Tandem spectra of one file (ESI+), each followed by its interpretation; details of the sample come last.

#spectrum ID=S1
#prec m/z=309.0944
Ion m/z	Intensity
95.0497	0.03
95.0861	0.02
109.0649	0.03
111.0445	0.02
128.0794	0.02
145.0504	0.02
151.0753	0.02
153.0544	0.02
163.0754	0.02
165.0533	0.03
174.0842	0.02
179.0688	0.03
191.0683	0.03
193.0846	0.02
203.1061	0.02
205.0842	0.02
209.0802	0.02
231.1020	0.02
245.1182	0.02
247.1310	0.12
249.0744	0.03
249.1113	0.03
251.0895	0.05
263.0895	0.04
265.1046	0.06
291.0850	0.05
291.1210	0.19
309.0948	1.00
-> Ion formula probably C13H18NaO7+. Confidence 0.82. RT 3.8 min.
Peak assignments: 95.0497 C6H7O+; 95.0861 C7H11+; 109.0649 C7H9O+; 111.0445 C6H7O2+ loss of C7H11NaO5; 145.0504 C6H9O4+ loss of C7H9NaO3; 151.0753 C9H11O2+ loss of C4H7NaO5; 153.0544 C8H9O3+ loss of C5H9NaO4; 163.0754 C10H11O2+ loss of C3H7NaO5; 165.0533 C7H10NaO3+ loss of C6H8O4; 179.0688 C8H12NaO3+ loss of C5H6O4; 191.0683 C9H12NaO3+ loss of C4H6O4; 193.0846 C9H14NaO3+ loss of C4H4O4; 205.0842 C10H14NaO3+ loss of C3H4O4; 249.0744 C11H14NaO5+ loss of C2H4O2; 251.0895 C11H16NaO5+ loss of C2H2O2; 263.0895 C12H16NaO5+ loss of CH2O2; 265.1046 C12H18NaO5+ loss of CO2; 291.0850 C13H16NaO6+ loss of H2O; 309.0948 C13H18NaO7+ (precursor)

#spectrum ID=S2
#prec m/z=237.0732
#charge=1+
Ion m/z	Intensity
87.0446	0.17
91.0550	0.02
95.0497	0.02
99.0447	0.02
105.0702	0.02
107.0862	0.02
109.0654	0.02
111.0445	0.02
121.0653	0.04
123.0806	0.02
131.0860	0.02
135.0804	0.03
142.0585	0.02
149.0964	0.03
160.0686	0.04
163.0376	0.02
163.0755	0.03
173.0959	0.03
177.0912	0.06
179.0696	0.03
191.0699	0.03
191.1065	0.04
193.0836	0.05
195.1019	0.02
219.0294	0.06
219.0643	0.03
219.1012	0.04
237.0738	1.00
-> Ion C10H14NaO5+, likely [M+Na]+ of C10H14O5; structure open. Confidence 0.87. RT 3.2 min.
Peak assignments: 87.0446 C4H7O2+ loss of C6H7NaO3; 91.0550 C7H7+ loss of C3H7NaO5; 95.0497 C6H7O+ loss of C4H7NaO4; 99.0447 C5H7O2+ loss of C5H7NaO3; 105.0702 C8H9+ loss of C2H5NaO5; 107.0862 C8H11+ loss of C2H3NaO5; 109.0654 C7H9O+ loss of C3H5NaO4; 111.0445 C6H7O2+ loss of C4H7NaO3; 121.0653 C8H9O+ loss of C2H5NaO4; 123.0806 C8H11O+ loss of C2H3NaO4; 135.0804 C9H11O+ loss of CH3NaO4; 163.0376 C7H8NaO3+ loss of C3H6O2; 163.0755 C10H11O2+ loss of H3NaO3; 193.0836 C9H14NaO3+ loss of CO2; 219.0643 C10H12NaO4+ loss of H2O; 237.0738 C10H14NaO5+ (precursor)

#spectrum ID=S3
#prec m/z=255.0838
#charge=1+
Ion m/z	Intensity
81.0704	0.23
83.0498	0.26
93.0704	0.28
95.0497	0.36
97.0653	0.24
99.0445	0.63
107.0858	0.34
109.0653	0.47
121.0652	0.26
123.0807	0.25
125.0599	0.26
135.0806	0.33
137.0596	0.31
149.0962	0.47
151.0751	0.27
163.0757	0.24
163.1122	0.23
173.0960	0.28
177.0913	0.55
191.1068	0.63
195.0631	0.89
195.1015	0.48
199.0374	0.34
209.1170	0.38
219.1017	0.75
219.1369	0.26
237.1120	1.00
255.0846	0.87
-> Composition C10H16NaO6+; not identified further. Confidence 0.94. RT 4.2 min.
Peak assignments: 81.0704 C6H9+ loss of C4H7NaO6; 83.0498 C5H7O+ loss of C5H9NaO5; 93.0704 C7H9+ loss of C3H7NaO6; 95.0497 C6H7O+ loss of C4H9NaO5; 97.0653 C6H9O+ loss of C4H7NaO5; 99.0445 C5H7O2+ loss of C5H9NaO4; 107.0858 C8H11+ loss of C2H5NaO6; 109.0653 C7H9O+ loss of C3H7NaO5; 121.0652 C8H9O+ loss of C2H7NaO5; 123.0807 C8H11O+ loss of C2H5NaO5; 125.0599 C7H9O2+ loss of C3H7NaO4; 135.0806 C9H11O+ loss of CH5NaO5; 137.0596 C8H9O2+ loss of C2H7NaO4; 151.0751 C9H11O2+ loss of CH5NaO4; 163.0757 C10H11O2+ loss of H5NaO4; 195.0631 C8H12NaO4+ loss of C2H4O2; 255.0846 C10H16NaO6+ (precursor)

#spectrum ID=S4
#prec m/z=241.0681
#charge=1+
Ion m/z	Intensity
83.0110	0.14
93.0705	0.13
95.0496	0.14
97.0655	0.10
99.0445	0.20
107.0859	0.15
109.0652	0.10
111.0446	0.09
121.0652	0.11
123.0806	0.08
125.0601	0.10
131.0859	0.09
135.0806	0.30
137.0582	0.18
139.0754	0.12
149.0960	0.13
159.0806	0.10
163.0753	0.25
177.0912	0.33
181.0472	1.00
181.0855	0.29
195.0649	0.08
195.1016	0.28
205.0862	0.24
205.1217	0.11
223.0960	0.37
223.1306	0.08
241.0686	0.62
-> Tentatively triacetin, CC(=O)OCC(COC(C)=O)OC(C)=O or a related isomer (C9H14O6, [M+Na]+). Confidence 0.59. RT 3.3 min.
Peak assignments: 83.0110 C2H4NaO2+ loss of C7H10O4; 93.0705 C7H9+ loss of C2H5NaO6; 95.0496 C6H7O+ loss of C3H7NaO5; 97.0655 C6H9O+ loss of C3H5NaO5; 99.0445 C5H7O2+ loss of C4H7NaO4; 109.0652 C7H9O+ loss of C2H5NaO5; 111.0446 C6H7O2+ loss of C3H7NaO4; 121.0652 C8H9O+ loss of CH5NaO5; 123.0806 C8H11O+ loss of CH3NaO5; 125.0601 C7H9O2+ loss of C2H5NaO4; 137.0582 C6H10NaO2+ loss of C3H4O4; 139.0754 C8H11O2+ loss of CH3NaO4; 181.0472 C7H10NaO4+ loss of C2H4O2; 241.0686 C9H14NaO6+ (precursor)

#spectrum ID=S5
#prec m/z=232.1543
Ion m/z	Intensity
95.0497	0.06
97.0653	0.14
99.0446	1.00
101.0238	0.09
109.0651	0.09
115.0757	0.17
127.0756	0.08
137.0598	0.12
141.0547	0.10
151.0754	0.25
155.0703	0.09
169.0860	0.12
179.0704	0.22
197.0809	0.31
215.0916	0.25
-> Ion C11H22NO4+, likely [M+NH4]+ of C11H18O4; structure open. Confidence 0.82. RT 3.1 min.
Peak assignments: 95.0497 C6H7O+ loss of C5H15NO3; 97.0653 C6H9O+ loss of C5H13NO3; 99.0446 C5H7O2+ loss of C6H15NO2; 101.0238 C4H5O3+ loss of C7H17NO; 109.0651 C7H9O+ loss of C4H13NO3; 115.0757 C6H11O2+ loss of C5H11NO2; 127.0756 C7H11O2+ loss of C4H11NO2; 137.0598 C8H9O2+ loss of C3H13NO2; 151.0754 C9H11O2+ loss of C2H11NO2; 155.0703 C8H11O3+ loss of C3H11NO; 169.0860 C9H13O3+ loss of C2H9NO

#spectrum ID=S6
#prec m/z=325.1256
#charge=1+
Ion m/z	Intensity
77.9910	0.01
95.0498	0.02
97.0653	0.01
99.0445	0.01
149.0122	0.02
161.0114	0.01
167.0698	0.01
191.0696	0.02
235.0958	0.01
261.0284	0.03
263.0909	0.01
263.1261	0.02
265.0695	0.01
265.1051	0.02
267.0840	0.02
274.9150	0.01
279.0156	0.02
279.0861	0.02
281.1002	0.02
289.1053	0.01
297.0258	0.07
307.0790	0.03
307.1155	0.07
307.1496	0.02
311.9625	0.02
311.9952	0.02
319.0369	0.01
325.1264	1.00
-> Ion formula probably C14H22NaO7+. RT 3.1 min.

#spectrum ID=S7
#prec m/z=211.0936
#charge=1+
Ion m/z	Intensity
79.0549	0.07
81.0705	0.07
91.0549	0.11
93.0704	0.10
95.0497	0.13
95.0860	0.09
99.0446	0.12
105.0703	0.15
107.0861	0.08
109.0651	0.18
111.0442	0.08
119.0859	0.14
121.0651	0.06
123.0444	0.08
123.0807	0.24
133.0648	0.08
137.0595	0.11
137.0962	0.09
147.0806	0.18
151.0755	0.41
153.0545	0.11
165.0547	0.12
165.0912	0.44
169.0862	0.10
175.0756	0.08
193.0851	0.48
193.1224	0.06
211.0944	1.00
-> Ion formula probably C9H16NaO4+. The call may need more than this one scan. Confidence 0.75. RT 2.9 min.
Candidates for C9H16O4 [M+Na]+, with the chance of each: Azelaic acid, O=C(O)CCCCCCCC(=O)O, p=0.19; Eucommiol, OCCC1C(CO)=C(CO)CC1O, p=0.03; none of these, p=0.78
Peak assignments: 79.0549 C6H7+ loss of C3H9NaO4; 81.0705 C6H9+ loss of C3H7NaO4; 91.0549 C7H7+ loss of C2H9NaO4; 93.0704 C7H9+ loss of C2H7NaO4; 95.0497 C6H7O+ loss of C3H9NaO3; 95.0860 C7H11+ loss of C2H5NaO4; 99.0446 C5H7O2+ loss of C4H9NaO2; 105.0703 C8H9+ loss of CH7NaO4; 107.0861 C8H11+ loss of CH5NaO4; 109.0651 C7H9O+ loss of C2H7NaO3; 111.0442 C6H7O2+ loss of C3H9NaO2; 119.0859 C9H11+ loss of H5NaO4; 121.0651 C8H9O+ loss of CH7NaO3; 123.0444 C7H7O2+ loss of C2H9NaO2; 123.0807 C8H11O+ loss of CH5NaO3; 133.0648 C9H9O+ loss of H7NaO3; 137.0595 C8H9O2+ loss of CH7NaO2; 137.0962 C9H13O+ loss of H3NaO3; 151.0755 C9H11O2+ loss of H5NaO2; 169.0862 C9H13O3+ loss of H3NaO; 193.0851 C9H14NaO3+ loss of H2O; 211.0944 C9H16NaO4+ (precursor)

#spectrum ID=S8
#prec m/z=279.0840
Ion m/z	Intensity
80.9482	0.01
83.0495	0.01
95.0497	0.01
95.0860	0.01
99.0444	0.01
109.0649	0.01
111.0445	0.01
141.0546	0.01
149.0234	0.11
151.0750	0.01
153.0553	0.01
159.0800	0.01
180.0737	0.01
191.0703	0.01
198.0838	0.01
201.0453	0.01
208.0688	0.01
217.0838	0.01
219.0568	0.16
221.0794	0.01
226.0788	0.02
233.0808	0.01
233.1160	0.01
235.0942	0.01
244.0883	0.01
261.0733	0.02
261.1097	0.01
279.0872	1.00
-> Mass differences fit H2O to 261.0733. Fragments with one fitting formula: 153.0553 C8H9O3+, 111.0445 C6H7O2+, 109.0649 C7H9O+, 99.0444 C5H7O2+, 95.0860 C7H11+, 95.0497 C6H7O+, 83.0495 C5H7O+. No confident formula. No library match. RT 3.1 min.

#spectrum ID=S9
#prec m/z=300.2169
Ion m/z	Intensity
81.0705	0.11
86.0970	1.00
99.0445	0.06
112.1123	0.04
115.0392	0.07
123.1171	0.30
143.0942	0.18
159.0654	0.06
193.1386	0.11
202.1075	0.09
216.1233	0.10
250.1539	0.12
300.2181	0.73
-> Ion formula probably C16H30NO4+. Confidence 0.78. RT 3.8 min.
Candidates for C16H29NO4 [M+H]+, with the chance of each: CC(=O)CCC(=O)OC1CC(C)(C)N(CCO)C(C)(C)C1, p=0.04; CCN1C(C)(C)CC(OC(=O)CCCC(=O)O)CC1(C)C (in silico), p=0.04; CCN1C(C)(C)CC(OC(=O)CCC(=O)OC)CC1(C)C, p=0.03; none of these, p=0.89
Peak assignments: 81.0705 C6H9+; 86.0970 C5H12N+; 99.0445 C5H7O2+; 112.1123 C7H14N+ loss of C9H16O4; 115.0392 C5H7O3+ loss of C11H23NO; 123.1171 C9H15+ loss of C7H15NO4; 159.0654 C7H11O4+ loss of C9H19N; 202.1075 C9H16NO4+ loss of C7H14; 216.1233 C10H18NO4+ loss of C6H12; 300.2181 C16H30NO4+ (precursor)

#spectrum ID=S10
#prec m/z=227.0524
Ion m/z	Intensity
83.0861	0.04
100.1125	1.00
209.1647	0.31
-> Composition C8H12NaO6+; not identified further. A better scan would help confirm this. Much of the strong signal is not assigned to this ion. RT 2.8 min.

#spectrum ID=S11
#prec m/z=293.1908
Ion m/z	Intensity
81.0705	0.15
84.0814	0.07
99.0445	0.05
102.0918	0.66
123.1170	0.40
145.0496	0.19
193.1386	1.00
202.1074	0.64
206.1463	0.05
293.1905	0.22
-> Fragments with one fitting formula: 123.1170 C9H15+, 102.0918 C5H12NO+, 84.0814 C5H10N+, 81.0705 C6H9+. No confident formula. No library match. RT 3.3 min.

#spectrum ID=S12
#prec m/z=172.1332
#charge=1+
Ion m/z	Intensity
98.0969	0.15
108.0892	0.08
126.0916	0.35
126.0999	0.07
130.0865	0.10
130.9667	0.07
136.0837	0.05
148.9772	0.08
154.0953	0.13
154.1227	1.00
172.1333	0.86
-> Ion C9H18NO2+, likely [M+H]+ of C9H17NO2; structure open. Confidence 0.90. RT 3.5 min.
Candidates for C9H17NO2 [M+H]+, with the chance of each: gabapentin, NCC1(CC(=O)O)CCCCC1, p=0.16; none of these, p=0.84
Peak assignments: 98.0969 C6H12N+ loss of C3H6O2; 126.0916 C7H12NO+ loss of C2H6O; 130.0865 C6H12NO2+ loss of C3H6; 154.1227 C9H16NO+ loss of H2O; 172.1333 C9H18NO2+ (precursor)

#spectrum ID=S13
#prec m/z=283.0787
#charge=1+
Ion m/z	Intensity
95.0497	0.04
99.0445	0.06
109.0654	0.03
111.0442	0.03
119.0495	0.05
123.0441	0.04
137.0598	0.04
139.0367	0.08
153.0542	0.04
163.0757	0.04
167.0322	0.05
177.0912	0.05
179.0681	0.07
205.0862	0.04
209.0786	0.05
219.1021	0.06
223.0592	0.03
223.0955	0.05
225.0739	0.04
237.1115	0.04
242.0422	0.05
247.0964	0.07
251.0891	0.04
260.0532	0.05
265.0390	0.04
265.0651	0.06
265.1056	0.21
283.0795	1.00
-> Ion C11H16NaO7+, likely [M+Na]+ of C11H16O7; structure open. Confidence 0.83. RT 3.2 min.
Peak assignments: 95.0497 C6H7O+ loss of C5H9NaO6; 99.0445 C5H7O2+ loss of C6H9NaO5; 109.0654 C7H9O+ loss of C4H7NaO6; 111.0442 C6H7O2+ loss of C5H9NaO5; 119.0495 C8H7O+ loss of C3H9NaO6; 123.0441 C7H7O2+ loss of C4H9NaO5; 137.0598 C8H9O2+ loss of C3H7NaO5; 139.0367 C5H8NaO3+ loss of C6H8O4; 153.0542 C8H9O3+ loss of C3H7NaO4; 163.0757 C10H11O2+ loss of CH5NaO5; 167.0322 C6H8NaO4+ loss of C5H8O3; 179.0681 C8H12NaO3+ loss of C3H4O4; 209.0786 C9H14NaO4+ loss of C2H2O3; 223.0592 C9H12NaO5+ loss of C2H4O2; 225.0739 C9H14NaO5+ loss of C2H2O2; 283.0795 C11H16NaO7+ (precursor)

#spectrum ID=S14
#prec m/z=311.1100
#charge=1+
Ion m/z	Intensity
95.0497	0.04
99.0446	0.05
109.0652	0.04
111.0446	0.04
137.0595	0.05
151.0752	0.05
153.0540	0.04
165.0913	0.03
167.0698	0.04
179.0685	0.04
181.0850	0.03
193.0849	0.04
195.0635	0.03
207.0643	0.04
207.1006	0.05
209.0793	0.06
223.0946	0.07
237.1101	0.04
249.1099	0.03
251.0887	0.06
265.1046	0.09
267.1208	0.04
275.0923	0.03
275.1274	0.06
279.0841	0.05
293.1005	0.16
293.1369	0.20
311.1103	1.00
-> Ion formula probably C13H20NaO7+. Confidence 0.61. RT 4.1 min.
Peak assignments: 95.0497 C6H7O+; 99.0446 C5H7O2+; 109.0652 C7H9O+; 111.0446 C6H7O2+; 137.0595 C8H9O2+ loss of C5H11NaO5; 151.0752 C9H11O2+ loss of C4H9NaO5; 165.0913 C10H13O2+ loss of C3H7NaO5; 167.0698 C9H11O3+ loss of C4H9NaO4; 179.0685 C8H12NaO3+ loss of C5H8O4; 181.0850 C8H14NaO3+ loss of C5H6O4; 193.0849 C9H14NaO3+ loss of C4H6O4; 195.0635 C8H12NaO4+ loss of C5H8O3; 207.0643 C9H12NaO4+ loss of C4H8O3; 207.1006 C10H16NaO3+ loss of C3H4O4; 209.0793 C9H14NaO4+ loss of C4H6O3; 223.0946 C10H16NaO4+ loss of C3H4O3; 237.1101 C11H18NaO4+ loss of C2H2O3; 249.1099 C12H18NaO4+ loss of CH2O3; 265.1046 C12H18NaO5+ loss of CH2O2; 267.1208 C12H20NaO5+ loss of CO2; 279.0841 C12H16NaO6+ loss of CH4O; 293.1005 C13H18NaO6+ loss of H2O; 311.1103 C13H20NaO7+ (precursor)

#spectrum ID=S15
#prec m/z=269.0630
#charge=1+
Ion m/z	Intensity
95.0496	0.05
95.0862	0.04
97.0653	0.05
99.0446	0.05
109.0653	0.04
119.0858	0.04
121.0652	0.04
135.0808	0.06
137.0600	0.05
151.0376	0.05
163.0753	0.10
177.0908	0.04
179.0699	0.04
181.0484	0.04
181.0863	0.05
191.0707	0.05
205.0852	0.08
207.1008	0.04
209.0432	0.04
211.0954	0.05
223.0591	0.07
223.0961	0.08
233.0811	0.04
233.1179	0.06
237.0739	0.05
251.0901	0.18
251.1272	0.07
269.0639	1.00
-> Ion C10H14NaO7+, likely [M+Na]+ of C10H14O7; structure open. Confidence 0.81. RT 2.9 min.
Peak assignments: 95.0496 C6H7O+ loss of C4H7NaO6; 95.0862 C7H11+ loss of C3H3NaO7; 97.0653 C6H9O+ loss of C4H5NaO6; 99.0446 C5H7O2+ loss of C5H7NaO5; 109.0653 C7H9O+ loss of C3H5NaO6; 121.0652 C8H9O+ loss of C2H5NaO6; 137.0600 C8H9O2+ loss of C2H5NaO5; 151.0376 C6H8NaO3+ loss of C4H6O4; 181.0484 C7H10NaO4+ loss of C3H4O3; 209.0432 C8H10NaO5+ loss of C2H4O2; 223.0591 C9H12NaO5+ loss of CH2O2; 269.0639 C10H14NaO7+ (precursor)

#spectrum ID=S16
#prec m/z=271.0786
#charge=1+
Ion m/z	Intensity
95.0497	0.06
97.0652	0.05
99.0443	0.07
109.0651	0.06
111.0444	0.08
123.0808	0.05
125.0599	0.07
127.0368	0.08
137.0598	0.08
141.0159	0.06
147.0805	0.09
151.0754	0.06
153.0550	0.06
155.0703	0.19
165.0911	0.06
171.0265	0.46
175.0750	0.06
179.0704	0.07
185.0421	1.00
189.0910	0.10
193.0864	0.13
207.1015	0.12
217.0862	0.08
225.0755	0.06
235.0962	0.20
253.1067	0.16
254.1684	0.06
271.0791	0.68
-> Ion formula probably C10H16NaO7+. Confidence 0.84. RT 3.2 min.
Peak assignments: 95.0497 C6H7O+ loss of C4H9NaO6; 97.0652 C6H9O+ loss of C4H7NaO6; 99.0443 C5H7O2+ loss of C5H9NaO5; 109.0651 C7H9O+ loss of C3H7NaO6; 111.0444 C6H7O2+ loss of C4H9NaO5; 123.0808 C8H11O+ loss of C2H5NaO6; 125.0599 C7H9O2+ loss of C3H7NaO5; 127.0368 C4H8NaO3+ loss of C6H8O4; 137.0598 C8H9O2+ loss of C2H7NaO5; 141.0159 C4H6NaO4+ loss of C6H10O3; 151.0754 C9H11O2+ loss of CH5NaO5; 153.0550 C8H9O3+ loss of C2H7NaO4; 155.0703 C8H11O3+ loss of C2H5NaO4; 171.0265 C5H8NaO5+ loss of C5H8O2; 179.0704 C10H11O3+ loss of H5NaO4; 185.0421 C6H10NaO5+ loss of C4H6O2; 271.0791 C10H16NaO7+ (precursor)

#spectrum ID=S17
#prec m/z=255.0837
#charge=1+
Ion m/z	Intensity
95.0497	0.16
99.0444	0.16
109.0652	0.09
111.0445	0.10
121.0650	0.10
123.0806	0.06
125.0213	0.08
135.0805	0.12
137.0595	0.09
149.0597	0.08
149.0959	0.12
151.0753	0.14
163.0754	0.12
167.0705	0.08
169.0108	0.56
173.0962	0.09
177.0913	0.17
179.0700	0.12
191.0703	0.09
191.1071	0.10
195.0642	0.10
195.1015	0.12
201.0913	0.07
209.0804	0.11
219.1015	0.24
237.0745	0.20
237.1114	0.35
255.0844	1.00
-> Ion C10H16NaO6+, likely [M+Na]+ of C10H16O6; structure open. Confidence 0.80. RT 3.3 min.
Peak assignments: 95.0497 C6H7O+ loss of C4H9NaO5; 99.0444 C5H7O2+ loss of C5H9NaO4; 109.0652 C7H9O+ loss of C3H7NaO5; 111.0445 C6H7O2+ loss of C4H9NaO4; 121.0650 C8H9O+ loss of C2H7NaO5; 123.0806 C8H11O+ loss of C2H5NaO5; 125.0213 C4H6NaO3+ loss of C6H10O3; 135.0805 C9H11O+ loss of CH5NaO5; 137.0595 C8H9O2+ loss of C2H7NaO4; 149.0597 C9H9O2+ loss of CH7NaO4; 151.0753 C9H11O2+ loss of CH5NaO4; 163.0754 C10H11O2+ loss of H5NaO4; 167.0705 C9H11O3+ loss of CH5NaO3; 169.0108 C5H6NaO5+ loss of C5H10O; 179.0700 C10H11O3+ loss of H5NaO3; 195.0642 C8H12NaO4+ loss of C2H4O2; 237.0745 C10H14NaO5+ loss of H2O; 255.0844 C10H16NaO6+ (precursor)

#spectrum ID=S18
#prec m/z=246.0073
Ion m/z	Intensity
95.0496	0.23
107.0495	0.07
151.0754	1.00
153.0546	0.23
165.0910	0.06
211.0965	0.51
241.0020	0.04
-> Fragments with one fitting formula: 107.0495 C7H7O+, 95.0496 C6H7O+. No confident formula. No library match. RT 3.3 min.

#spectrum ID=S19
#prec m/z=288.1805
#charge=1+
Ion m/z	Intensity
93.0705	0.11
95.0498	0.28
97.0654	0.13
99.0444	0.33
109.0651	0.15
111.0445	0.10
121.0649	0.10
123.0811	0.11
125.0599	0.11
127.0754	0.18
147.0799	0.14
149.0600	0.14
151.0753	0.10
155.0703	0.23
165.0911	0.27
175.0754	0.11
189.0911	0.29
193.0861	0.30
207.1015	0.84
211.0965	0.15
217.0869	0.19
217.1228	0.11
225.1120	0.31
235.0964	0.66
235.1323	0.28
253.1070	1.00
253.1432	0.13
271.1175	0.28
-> Ion C14H26NO5+, likely [M+NH4]+ of C14H22O5; structure open. Confidence 0.85. RT 3.9 min.
Peak assignments: 93.0705 C7H9+ loss of C7H17NO5; 95.0498 C6H7O+ loss of C8H19NO4; 97.0654 C6H9O+ loss of C8H17NO4; 99.0444 C5H7O2+ loss of C9H19NO3; 109.0651 C7H9O+ loss of C7H17NO4; 111.0445 C6H7O2+ loss of C8H19NO3; 121.0649 C8H9O+ loss of C6H17NO4; 123.0811 C8H11O+ loss of C6H15NO4; 125.0599 C7H9O2+ loss of C7H17NO3; 127.0754 C7H11O2+ loss of C7H15NO3; 149.0600 C9H9O2+ loss of C5H17NO3; 151.0753 C9H11O2+ loss of C5H15NO3; 155.0703 C8H11O3+ loss of C6H15NO2; 175.0754 C11H11O2+ loss of C3H15NO3; 189.0911 C12H13O2+ loss of C2H13NO3; 193.0861 C11H13O3+ loss of C3H13NO2; 207.1015 C12H15O3+ loss of C2H11NO2; 211.0965 C11H15O4+ loss of C3H11NO; 217.1228 C14H17O2+ loss of H9NO3; 225.1120 C12H17O4+ loss of C2H9NO; 253.1432 C14H21O4+ loss of H2O + NH3

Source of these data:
Species named by the depositors: Lingulodinium
Mass spectrometer: Q Exactive
Sample metadata: method: positive mode; material: sea spray aerosol (PPL extracted); setting: coastal pier, red tide bloom
Project: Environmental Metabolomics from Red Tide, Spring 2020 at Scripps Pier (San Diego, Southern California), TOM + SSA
